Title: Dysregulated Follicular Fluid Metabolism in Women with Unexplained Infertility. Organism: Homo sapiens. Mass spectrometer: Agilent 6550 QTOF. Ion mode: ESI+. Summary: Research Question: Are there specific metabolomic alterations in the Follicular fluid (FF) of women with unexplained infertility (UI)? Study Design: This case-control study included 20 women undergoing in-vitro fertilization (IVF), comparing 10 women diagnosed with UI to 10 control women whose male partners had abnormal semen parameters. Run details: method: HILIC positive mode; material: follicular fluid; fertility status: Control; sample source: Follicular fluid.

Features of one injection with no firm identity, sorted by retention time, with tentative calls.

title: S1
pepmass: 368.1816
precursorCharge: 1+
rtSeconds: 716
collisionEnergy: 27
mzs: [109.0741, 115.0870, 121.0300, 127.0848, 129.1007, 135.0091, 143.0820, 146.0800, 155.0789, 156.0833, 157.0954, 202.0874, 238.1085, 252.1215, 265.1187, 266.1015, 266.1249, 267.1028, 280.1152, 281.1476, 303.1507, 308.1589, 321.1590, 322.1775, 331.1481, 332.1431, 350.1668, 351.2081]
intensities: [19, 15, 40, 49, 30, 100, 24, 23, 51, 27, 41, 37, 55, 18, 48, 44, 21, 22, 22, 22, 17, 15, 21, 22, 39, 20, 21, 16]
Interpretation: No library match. Tentative formulas, best first: C16H27N5O3P+ (score 0.12, explains 47%). Fragments with one fitting formula: 157.0954 C7H13N2O2+, 146.0800 C6H12NO3+, 129.1007 C6H13N2O+, 127.0848 C6H11N2O+.

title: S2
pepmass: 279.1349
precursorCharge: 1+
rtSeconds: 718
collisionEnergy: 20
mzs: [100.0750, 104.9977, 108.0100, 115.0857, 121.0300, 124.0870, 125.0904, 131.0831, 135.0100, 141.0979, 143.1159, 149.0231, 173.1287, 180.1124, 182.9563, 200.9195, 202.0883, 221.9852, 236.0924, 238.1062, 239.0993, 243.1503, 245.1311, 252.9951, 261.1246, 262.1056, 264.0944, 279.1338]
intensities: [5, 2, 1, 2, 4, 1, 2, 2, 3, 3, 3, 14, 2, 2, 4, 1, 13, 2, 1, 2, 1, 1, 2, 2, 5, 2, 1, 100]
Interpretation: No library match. Formula: undetermined. Losses from the precursor: H2O to 261.1246. Fragments with one fitting formula: 115.0857 C5H11N2O+, 100.0750 C5H10NO+.

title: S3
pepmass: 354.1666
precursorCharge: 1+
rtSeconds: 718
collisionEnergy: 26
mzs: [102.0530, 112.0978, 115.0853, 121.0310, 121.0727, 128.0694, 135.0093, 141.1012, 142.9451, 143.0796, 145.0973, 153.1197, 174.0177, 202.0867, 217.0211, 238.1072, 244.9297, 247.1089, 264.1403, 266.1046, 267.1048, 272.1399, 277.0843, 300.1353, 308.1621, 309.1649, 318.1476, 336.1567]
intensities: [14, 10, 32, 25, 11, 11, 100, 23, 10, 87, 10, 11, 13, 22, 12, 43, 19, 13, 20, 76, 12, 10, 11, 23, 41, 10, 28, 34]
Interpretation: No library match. Formula: undetermined. Losses from the precursor: 3 H2O to 300.1353. Fragments with one fitting formula: 143.0796 C6H11N2O2+, 141.1012 C7H13N2O+, 128.0694 C6H10NO2+, 115.0853 C5H11N2O+.

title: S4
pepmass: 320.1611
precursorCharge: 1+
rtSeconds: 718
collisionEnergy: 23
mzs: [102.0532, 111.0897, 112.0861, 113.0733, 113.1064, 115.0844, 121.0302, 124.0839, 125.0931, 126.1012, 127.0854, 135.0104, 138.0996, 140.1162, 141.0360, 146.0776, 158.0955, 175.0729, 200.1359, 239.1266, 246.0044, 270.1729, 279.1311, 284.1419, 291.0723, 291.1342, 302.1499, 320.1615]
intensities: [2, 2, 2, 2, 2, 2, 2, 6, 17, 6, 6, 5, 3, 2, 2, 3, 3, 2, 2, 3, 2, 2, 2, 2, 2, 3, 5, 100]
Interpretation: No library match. Tentative formulas, best first: C13H26N3O4S+ (score 0.12, explains 43%). Losses from the precursor: H2O to 302.1499. Fragments with one fitting formula: 127.0854 C6H11N2O+, 126.1012 C6H12N3+, 113.1064 C6H13N2+, 112.0861 C5H10N3+.

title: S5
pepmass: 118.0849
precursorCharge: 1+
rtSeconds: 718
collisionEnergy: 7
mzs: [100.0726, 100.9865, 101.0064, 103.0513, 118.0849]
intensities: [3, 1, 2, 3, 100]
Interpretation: Composition C5H12NO2+; not identified further. This scan alone may not settle the call.

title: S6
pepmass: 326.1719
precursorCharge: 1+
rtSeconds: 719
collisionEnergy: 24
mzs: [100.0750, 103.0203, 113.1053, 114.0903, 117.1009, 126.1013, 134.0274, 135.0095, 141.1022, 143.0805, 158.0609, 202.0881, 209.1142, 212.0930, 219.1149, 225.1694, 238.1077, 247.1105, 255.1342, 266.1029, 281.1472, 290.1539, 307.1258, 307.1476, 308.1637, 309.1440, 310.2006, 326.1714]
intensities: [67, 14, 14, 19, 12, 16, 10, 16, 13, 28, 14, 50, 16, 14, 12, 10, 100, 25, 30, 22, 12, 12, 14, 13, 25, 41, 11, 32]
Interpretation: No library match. Tentative formulas, best first: C12H28N3O5S+ (score 0.80, explains 71%). The first would be C12H27N3O5S as [M+H]+. Assuming C12H28N3O5S+: fragment formulas: 309.1440 C12H25N2O5S+, 266.1029 C10H20NO5S+, 255.1342 C9H23N2O4S+, 238.1077 C9H20NO4S+, 219.1149 C9H19N2O2S+, 212.0930 C7H18NO4S+, 202.0881 C9H16NO2S+, 158.0609 C7H12NOS+, 143.0805 C6H11N2O2+, 135.0095 C4H7O3S+, 126.1013 C6H12N3+, 117.1009 C5H13N2O+, 114.0903 C6H12NO+, 113.1053 C6H13N2+, 103.0203 C4H7OS+, 100.0750 C5H10NO+. Losses from the precursor: NH3 to 309.1440.

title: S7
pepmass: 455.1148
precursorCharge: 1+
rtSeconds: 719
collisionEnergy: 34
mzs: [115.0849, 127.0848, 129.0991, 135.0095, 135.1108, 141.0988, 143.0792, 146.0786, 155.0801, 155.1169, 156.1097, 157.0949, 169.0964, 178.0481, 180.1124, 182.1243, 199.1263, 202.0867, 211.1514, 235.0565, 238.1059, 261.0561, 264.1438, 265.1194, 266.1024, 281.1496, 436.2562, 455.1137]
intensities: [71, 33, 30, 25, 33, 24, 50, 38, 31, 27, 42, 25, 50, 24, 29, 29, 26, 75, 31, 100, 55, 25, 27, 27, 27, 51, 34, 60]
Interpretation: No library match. Formula: undetermined. Fragments with one fitting formula: 155.0801 C7H11N2O2+, 127.0848 C6H11N2O+.

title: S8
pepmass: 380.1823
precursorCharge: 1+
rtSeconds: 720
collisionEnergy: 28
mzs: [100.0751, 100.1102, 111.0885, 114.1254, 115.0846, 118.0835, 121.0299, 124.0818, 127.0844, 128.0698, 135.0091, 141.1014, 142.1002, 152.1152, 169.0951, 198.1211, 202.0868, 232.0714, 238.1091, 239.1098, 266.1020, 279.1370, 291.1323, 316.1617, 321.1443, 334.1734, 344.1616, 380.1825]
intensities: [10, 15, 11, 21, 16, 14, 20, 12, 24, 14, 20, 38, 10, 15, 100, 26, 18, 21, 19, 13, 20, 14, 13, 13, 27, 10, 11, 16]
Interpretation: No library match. Formula: undetermined. Losses from the precursor: 2 H2O to 344.1616. Fragments with one fitting formula: 169.0951 C8H13N2O2+, 100.0751 C5H10NO+.
